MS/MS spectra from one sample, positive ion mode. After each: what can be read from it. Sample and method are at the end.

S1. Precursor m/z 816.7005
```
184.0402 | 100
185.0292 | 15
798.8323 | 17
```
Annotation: Tentatively the lipid SM 41:2;O2 (C46H91N2O6P, [M+NH4]+). A better scan would help confirm this. tR 3723 s.
Peak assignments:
- 184.0402 C11H6NO2+

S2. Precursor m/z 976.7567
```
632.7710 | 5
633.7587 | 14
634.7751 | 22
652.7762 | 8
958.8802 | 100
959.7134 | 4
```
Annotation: Ion formula C54H104NO13+; adduct and structure open. What was isolated is the M+2 isotope of that ion. tR 3729 s.

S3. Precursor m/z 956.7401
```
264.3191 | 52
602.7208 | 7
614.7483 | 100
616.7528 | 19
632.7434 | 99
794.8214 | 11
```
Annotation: Ion formula C54H102NO12+; adduct and structure open. A better scan would help confirm this. tR 3732 s.

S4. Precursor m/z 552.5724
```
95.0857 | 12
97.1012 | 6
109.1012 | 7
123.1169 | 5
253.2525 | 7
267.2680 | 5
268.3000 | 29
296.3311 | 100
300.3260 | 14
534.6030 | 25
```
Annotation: Ion formula probably C36H74NO2+. A better scan would help confirm this. tR 3732 s.
Peak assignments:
- 95.0857 C7H11+
- 97.1012 C7H13+
- 109.1012 C8H13+
- 123.1169 C9H15+
- 253.2525 C17H33O+
- 267.2680 C18H35O+
- 268.3000 C18H38N+
- 296.3311 C20H42N+
- 300.3260 C19H42NO+

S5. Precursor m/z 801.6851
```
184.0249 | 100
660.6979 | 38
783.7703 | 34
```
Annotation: Ion formula C46H94N2O6P+; adduct and structure open. A better scan would help confirm this. tR 3738 s.

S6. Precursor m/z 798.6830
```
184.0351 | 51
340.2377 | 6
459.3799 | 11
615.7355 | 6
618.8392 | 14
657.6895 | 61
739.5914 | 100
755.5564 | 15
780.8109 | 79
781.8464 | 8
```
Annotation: Ion formula probably C47H92NO8+. A better scan would help confirm this. tR 3739 s.

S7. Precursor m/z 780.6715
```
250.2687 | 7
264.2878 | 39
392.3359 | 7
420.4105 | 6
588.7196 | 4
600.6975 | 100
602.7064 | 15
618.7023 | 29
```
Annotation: Ion formula C47H90NO7+; adduct and structure open. A better scan would help confirm this. Much of the strong signal is not assigned to this ion. tR 3741 s.

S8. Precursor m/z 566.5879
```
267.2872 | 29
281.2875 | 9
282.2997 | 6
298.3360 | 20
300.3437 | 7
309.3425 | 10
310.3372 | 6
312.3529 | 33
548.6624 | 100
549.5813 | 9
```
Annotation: Ion formula C37H76NO2+; adduct and structure open. A better scan would help confirm this. Much of the strong signal is not assigned to this ion. tR 3746 s.

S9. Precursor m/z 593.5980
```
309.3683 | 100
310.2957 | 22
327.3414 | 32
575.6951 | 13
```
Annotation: Ion formula C38H77N2O2+; adduct and structure open. A better scan would help confirm this. Much of the strong signal is not assigned to this ion. tR 3750 s.

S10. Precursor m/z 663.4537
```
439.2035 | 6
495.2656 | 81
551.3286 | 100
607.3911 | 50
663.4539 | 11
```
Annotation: Likely Tris(2,4-di-tert-butylphenyl)phosphate, CC(C)(C)c1ccc(OP(=O)(Oc2ccc(C(C)(C)C)cc2C(C)(C)C)Oc2ccc(C(C)(C)C)cc2C(C)(C)C)c(C(C)(C)C)c1 or a close isomer (C42H63O4P, [M+H]+). tR 3752 s.
Ranked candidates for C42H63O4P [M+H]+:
- Tris(2,4-di-tert-butylphenyl)phosphate, CC(C)(C)c1ccc(OP(=O)(Oc2ccc(C(C)(C)C)cc2C(C)(C)C)Oc2ccc(C(C)(C)C)cc2C(C)(C)C)c(C(C)(C)C)c1 (0.40)
- tris(3,5-ditert-butylphenyl) phosphate, CC(C)(C)c1cc(OP(=O)(Oc2cc(C(C)(C)C)cc(C(C)(C)C)c2)Oc2cc(C(C)(C)C)cc(C(C)(C)C)c2)cc(C(C)(C)C)c1 (0.04)
- something else (0.56)
Peak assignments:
- 439.2035 C26H32O4P+
- 495.2656 C30H40O4P+
- 551.3286 C34H48O4P+
- 607.3911 C38H56O4P+ (C4H8 lost)
- 663.4539 C42H64O4P+ precursor

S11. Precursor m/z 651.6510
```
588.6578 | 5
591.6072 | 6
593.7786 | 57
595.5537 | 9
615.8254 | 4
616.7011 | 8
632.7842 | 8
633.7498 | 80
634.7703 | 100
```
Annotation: Likely inorganic or metal-containing ion. A better scan would help confirm this. tR 3762 s.

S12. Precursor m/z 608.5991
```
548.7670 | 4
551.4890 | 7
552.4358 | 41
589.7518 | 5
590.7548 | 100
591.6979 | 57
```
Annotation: Ion formula probably C39H78NO3+. tR 3764 s.

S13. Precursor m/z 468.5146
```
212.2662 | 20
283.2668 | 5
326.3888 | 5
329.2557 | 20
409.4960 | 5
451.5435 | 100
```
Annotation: Ion formula probably C31H66NO+. A better scan would help confirm this. Much of the strong signal is not assigned to this ion. tR 3772 s.

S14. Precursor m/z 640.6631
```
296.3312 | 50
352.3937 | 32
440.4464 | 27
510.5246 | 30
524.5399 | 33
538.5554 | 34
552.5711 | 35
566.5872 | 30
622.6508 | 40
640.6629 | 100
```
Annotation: Precursor loses H2O to 622.6508. Candidate ion formulas, none certain: C41H86NO3+ 0.88. The first would be C41H85NO3 as [M+H]+. Under C41H86NO3+: assigned ions: 622.6508 C41H84NO2+, 566.5872 C37H76NO2+, 552.5711 C36H74NO2+, 538.5554 C35H72NO2+, 524.5399 C34H70NO2+, 510.5246 C33H68NO2+, 440.4464 C28H58NO2+, 352.3937 C24H50N+, 296.3312 C20H42N+. tR 3774 s.

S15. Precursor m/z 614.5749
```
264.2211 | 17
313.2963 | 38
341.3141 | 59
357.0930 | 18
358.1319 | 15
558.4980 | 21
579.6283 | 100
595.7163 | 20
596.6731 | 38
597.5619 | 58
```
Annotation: Ion formula probably C37H76NO5+. A better scan would help confirm this. Much of the strong signal is not assigned to this ion. tR 3779 s.

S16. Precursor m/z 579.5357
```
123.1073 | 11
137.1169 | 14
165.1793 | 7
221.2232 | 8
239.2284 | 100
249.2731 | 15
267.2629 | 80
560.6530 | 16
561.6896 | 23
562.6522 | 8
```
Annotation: Ion formula C37H71O4+; adduct and structure open. A better scan would help confirm this. tR 3781 s.

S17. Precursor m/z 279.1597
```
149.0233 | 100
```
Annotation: Tentatively Dibutyl phthalate, CCCCOC(=O)c1ccccc1C(=O)OCCCC or a related isomer (C16H22O4, [M+H]+). Likely class: Benzene and substituted derivatives. tR 3781 s.
Ranked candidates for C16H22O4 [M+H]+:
- Dibutyl phthalate, CCCCOC(=O)c1ccccc1C(=O)OCCCC (0.52)
- Diisobutyl phthalate, CC(C)COC(=O)c1ccccc1C(=O)OCC(C)C (0.07)
- MEHP, CCCCC(CC)COC(=O)c1ccccc1C(=O)O (0.05)
- something else (0.36)
Peak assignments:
- 149.0233 C8H5O3+

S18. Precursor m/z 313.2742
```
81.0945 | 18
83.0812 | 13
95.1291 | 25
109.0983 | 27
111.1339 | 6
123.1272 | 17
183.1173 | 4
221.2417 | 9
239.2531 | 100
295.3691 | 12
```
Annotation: Ion formula probably C19H37O3+. A better scan would help confirm this. tR 3784 s.

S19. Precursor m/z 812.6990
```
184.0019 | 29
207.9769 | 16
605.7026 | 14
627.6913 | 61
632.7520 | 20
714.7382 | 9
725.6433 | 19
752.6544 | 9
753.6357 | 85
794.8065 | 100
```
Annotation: Ion formula C48H94NO8+; adduct and structure open. A better scan would help confirm this. Much of the strong signal is not assigned to this ion. tR 3786 s.

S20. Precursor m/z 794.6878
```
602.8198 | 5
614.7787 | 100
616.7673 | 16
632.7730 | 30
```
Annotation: Ion formula C48H92NO7+; adduct and structure open. A better scan would help confirm this. Much of the strong signal is not assigned to this ion. tR 3787 s.

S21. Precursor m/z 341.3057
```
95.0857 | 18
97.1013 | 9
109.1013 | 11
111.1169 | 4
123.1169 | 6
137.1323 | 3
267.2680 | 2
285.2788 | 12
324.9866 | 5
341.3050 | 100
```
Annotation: Likely the lipid MG 18:0 (C21H42O4, [M+H-H2O]+). tR 3787 s.
Peak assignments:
- 95.0857 C7H11+
- 97.1013 C7H13+
- 109.1013 C8H13+
- 111.1169 C8H15+
- 123.1169 C9H15+
- 137.1323 C10H17+
- 267.2680 C18H35O+ (C3H6O2 lost)
- 285.2788 C18H37O2+ (C3H4O lost)
- 341.3050 C21H41O3+ precursor

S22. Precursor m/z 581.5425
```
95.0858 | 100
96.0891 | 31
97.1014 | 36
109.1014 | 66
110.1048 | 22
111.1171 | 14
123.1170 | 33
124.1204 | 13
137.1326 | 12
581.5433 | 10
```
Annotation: Low-mass fragments fit 137.1326 C10H17+, 123.1170 C9H15+, 111.1171 C8H15+, 109.1014 C8H13+, 97.1014 C7H13+, 95.0858 C7H11+. tR 3789 s.

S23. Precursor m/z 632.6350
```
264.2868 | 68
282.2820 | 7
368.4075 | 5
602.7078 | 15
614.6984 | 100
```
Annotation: Ion formula C42H82NO2+; adduct and structure open. A better scan would help confirm this. Much of the strong signal is not assigned to this ion. tR 3793 s.

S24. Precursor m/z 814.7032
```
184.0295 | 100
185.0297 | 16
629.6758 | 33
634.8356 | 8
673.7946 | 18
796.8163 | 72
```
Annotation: Ion formula probably C48H94NO8+. What was isolated is the M+2 isotope of that ion. tR 3798 s.

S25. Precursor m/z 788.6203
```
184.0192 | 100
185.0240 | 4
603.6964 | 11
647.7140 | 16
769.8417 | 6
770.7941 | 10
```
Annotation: Ion formula probably C44H87NO8P+. A better scan would help confirm this. Much of the strong signal is not assigned to this ion. tR 3798 s.

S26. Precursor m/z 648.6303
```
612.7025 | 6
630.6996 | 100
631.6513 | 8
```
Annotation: Ion formula C42H82NO3+; adduct and structure open. A better scan would help confirm this. Much of the strong signal is not assigned to this ion. tR 3804 s.

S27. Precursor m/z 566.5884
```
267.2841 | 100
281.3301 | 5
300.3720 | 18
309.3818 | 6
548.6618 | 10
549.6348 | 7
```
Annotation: Ion formula probably C37H76NO2+. A better scan would help confirm this. Much of the strong signal is not assigned to this ion. tR 3806 s.

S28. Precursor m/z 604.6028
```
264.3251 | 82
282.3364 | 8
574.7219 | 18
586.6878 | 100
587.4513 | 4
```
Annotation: Ion formula C40H78NO2+; adduct and structure open. A better scan would help confirm this. Much of the strong signal is not assigned to this ion. tR 3809 s.

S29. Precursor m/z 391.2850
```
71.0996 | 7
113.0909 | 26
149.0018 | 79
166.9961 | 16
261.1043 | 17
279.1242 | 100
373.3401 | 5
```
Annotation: Ion formula probably C24H39O4+. A better scan would help confirm this. Much of the strong signal is not assigned to this ion. tR 3817 s.

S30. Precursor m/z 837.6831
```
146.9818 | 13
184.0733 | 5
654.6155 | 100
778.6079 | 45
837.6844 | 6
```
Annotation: Likely the lipid SM 42:1;O2 (C47H95N2O6P, [M+Na]+). tR 3818 s.
Peak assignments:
- 146.9818 C2H5NaO4P+
- 778.6079 C44H86NNaO6P+ (C3H9N lost)
- 837.6844 C47H95N2NaO6P+ precursor

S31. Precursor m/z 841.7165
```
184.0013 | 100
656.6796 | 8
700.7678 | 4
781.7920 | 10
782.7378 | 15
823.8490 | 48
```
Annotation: Lipid SM 44:2;O2 (C49H97N2O6P, [M+H]+); chains and positions are not fixed. A better scan would help confirm this. tR 3820 s.
Peak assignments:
- 184.0013 C3H7NO6P+

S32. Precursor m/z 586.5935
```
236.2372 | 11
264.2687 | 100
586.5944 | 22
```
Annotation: Ion C40H76NO+, likely [M+H-2H2O]+ of C40H79NO3; structure open. Likely class: Sphingolipids. tR 3823 s.
Peak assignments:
- 236.2372 C16H30N+
- 264.2687 C18H34N+
- 586.5944 C40H76NO+ precursor

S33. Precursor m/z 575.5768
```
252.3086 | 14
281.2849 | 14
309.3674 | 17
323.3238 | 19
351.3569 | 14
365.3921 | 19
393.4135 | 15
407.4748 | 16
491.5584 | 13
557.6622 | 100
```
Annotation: Ion formula probably C39H75O2+. This ion alone may not settle the call. Much of the strong signal is not assigned to this ion. tR 3829 s.

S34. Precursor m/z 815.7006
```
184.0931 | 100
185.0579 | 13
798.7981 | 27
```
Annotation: Ion formula probably C47H96N2O6P+. tR 3832 s.

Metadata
Species: Homo sapiens
Instrument: LTQ Orbitrap Velos
Time: 12 h
Method: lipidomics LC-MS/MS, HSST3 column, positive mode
Material: primary lung fibroblasts
Treatment: mock infection (control)
Dataset: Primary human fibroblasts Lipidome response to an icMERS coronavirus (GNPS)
